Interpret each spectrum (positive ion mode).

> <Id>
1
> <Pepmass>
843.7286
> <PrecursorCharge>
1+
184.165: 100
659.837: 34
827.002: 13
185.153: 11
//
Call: Ion formula probably C49H100N2O6P+. This scan alone may not settle the call. Much of the strong signal is not assigned to this ion. Eluted at 3894 s.

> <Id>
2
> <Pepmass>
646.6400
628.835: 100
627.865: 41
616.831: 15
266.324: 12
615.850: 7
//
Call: Reads as inorganic or metal-containing ion. This scan alone may not settle the call. Confidence 0.78. Eluted at 3911 s.

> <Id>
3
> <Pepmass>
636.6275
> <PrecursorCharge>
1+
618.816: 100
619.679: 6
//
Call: Ion formula probably C41H82NO3+. Much of the strong signal is not assigned to this ion. Eluted at 3910 s.

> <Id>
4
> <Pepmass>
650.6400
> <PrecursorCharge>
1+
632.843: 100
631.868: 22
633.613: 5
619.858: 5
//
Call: Ion formula probably C42H84NO3+. Much of the strong signal is not assigned to this ion. Eluted at 3913 s.

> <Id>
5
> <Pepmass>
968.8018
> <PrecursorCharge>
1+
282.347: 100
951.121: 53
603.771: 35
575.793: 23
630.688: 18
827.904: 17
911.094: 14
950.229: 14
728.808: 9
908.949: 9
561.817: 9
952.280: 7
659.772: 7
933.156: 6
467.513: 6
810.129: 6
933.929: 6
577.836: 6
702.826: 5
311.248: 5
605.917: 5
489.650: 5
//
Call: Ion formula probably C57H111NO8P+. This scan alone may not settle the call. Much of the strong signal is not assigned to this ion. Eluted at 3908 s.

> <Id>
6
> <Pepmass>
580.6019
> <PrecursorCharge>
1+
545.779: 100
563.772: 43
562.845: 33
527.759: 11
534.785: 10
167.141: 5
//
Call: Ion formula probably C38H78NO2+. Much of the strong signal is not assigned to this ion. Eluted at 3903 s.

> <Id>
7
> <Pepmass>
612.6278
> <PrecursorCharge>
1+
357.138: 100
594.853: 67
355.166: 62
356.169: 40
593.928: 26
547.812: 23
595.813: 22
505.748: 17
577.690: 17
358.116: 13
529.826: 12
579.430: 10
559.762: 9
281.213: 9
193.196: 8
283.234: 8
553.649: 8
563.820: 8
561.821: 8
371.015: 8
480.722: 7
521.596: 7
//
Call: Reads as inorganic or metal-containing ion. Confidence 0.65. Eluted at 3918 s.

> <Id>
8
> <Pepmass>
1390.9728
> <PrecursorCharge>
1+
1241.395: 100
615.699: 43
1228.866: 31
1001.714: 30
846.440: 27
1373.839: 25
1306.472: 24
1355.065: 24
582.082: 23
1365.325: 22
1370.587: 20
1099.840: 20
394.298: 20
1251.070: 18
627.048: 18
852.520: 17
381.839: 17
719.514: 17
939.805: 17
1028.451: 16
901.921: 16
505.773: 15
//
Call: Ion formula probably C75H142NO17P2+. Another ion of the same compound would help confirm this. Much of the strong signal is not assigned to this ion. Eluted at 3919 s.

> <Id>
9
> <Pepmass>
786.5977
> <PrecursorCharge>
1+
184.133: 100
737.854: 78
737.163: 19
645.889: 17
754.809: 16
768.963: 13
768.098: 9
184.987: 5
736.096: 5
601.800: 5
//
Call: Ion formula probably C44H85NO8P+. Much of the strong signal is not assigned to this ion. Eluted at 3897 s.

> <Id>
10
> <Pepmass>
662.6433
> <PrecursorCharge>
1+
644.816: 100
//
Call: Composition C43H84NO3+; not identified further. This scan alone may not settle the call. Much of the strong signal is not assigned to this ion. Eluted at 3904 s.

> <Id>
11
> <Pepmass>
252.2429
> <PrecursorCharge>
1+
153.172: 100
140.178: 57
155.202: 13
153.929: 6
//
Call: Composition C15H30N3+; not identified further. This scan alone may not settle the call. Much of the strong signal is not assigned to this ion. Eluted at 3918 s.

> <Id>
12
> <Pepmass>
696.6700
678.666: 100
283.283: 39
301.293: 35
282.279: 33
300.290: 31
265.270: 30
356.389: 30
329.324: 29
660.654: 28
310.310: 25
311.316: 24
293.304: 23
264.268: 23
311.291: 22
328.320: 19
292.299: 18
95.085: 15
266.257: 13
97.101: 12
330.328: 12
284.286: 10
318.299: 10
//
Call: Small ions: 97.101 C7H13+, 95.085 C7H11+. Eluted at 3901 s.

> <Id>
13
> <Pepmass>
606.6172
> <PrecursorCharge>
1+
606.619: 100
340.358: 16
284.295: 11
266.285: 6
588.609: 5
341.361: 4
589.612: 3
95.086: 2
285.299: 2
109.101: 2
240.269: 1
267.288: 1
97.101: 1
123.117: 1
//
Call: Tentatively the lipid Cer 40:0;O2 (C40H81NO3, [M+H-H2O]+). Confidence 0.60. Eluted at 3901 s.
Peak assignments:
- 95.086 C7H11+
- 97.101 C7H13+
- 109.101 C8H13+
- 123.117 C9H15+
- 240.269 C16H34N+
- 266.285 C18H36N+
- 284.295 C18H38NO+
- 340.358 C22H46NO+
- 588.609 C40H78NO+
- 606.619 C40H80NO2+ precursor

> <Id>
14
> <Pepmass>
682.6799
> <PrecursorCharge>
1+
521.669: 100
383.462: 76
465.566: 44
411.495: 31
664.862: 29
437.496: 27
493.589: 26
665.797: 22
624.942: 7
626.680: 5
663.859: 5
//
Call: Reads as inorganic or metal-containing ion. Confidence 0.65. Eluted at 3905 s.

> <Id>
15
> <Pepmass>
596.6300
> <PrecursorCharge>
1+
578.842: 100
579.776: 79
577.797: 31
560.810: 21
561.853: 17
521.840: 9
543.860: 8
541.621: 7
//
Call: Reads as inorganic or metal-containing ion. Confidence 0.65. Eluted at 3920 s.

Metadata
Organism or sample type: Homo sapiens
Acquired on: LTQ Orbitrap Velos
Preparation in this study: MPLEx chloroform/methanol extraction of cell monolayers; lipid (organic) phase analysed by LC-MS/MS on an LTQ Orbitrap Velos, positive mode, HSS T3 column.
Sample: material: primary human airway epithelial cells; time: 0 h; treatment: icMERS-CoV infection; method: lipidomics LC-MS/MS positive mode, HSS T3 column, LTQ Orbitrap Velos
Data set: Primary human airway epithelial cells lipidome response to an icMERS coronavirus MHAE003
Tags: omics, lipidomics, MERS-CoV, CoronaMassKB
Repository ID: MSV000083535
